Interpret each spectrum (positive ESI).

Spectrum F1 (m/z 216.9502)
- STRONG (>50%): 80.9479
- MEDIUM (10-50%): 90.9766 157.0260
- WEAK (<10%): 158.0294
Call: Likely inorganic or metal-containing ion. A better scan would help confirm this. Confidence 0.78. Observed at 0.2 min.

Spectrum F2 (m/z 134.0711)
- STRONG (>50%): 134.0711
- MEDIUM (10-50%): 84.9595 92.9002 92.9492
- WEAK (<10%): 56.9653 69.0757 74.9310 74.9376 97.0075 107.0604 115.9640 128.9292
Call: Best ion formula, uncertain: C7H8N3+. The call may need more than this one scan. Observed at 0.5 min.

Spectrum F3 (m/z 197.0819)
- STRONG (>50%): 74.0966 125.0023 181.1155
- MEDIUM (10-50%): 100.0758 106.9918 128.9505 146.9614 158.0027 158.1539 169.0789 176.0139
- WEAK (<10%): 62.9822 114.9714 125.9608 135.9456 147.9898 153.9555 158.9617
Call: No confident formula. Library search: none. Observed at 6.6 min.

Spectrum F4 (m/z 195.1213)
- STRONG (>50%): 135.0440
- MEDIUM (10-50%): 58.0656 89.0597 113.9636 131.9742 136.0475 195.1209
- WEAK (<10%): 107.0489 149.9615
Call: [M]+ of C11H16NO2; best candidate, uncertain: (4-carboxyphenyl)methyl-trimethylazanium, C[N+](C)(C)Cc1ccc(C(=O)O)cc1. What was isolated is the M+1 isotope of that ion. Confidence 0.52. Observed at 6.6 min.

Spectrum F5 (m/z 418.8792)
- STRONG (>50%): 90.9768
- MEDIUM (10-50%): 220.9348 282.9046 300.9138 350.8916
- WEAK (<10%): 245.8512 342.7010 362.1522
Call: Likely inorganic or metal-containing ion. Confidence 0.80. Observed at 7.0 min.

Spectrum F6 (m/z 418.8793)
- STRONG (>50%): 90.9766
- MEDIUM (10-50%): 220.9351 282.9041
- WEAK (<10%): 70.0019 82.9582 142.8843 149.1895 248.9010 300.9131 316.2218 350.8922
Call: Likely inorganic or metal-containing ion. Confidence 0.80. Observed at 7.5 min.

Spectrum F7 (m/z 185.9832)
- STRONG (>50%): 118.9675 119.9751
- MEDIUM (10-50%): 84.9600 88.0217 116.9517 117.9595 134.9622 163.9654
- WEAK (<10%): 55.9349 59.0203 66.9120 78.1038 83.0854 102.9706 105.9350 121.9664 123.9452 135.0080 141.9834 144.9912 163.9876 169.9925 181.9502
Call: Likely inorganic or metal-containing ion. Confidence 0.80. Observed at 8.1 min.

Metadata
Species: Homo sapiens
Mass spectrometer: Q Exactive
Preparation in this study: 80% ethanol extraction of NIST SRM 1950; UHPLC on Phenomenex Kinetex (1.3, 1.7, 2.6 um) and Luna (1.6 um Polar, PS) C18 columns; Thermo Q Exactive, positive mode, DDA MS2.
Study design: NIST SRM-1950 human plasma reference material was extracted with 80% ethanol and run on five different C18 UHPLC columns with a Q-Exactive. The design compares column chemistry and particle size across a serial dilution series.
Dose: dilution factor 25
Method: Kinetex 2.6 um C18
Material: serum (NIST SRM 1950)
Extract: 80% ethanol
Dataset: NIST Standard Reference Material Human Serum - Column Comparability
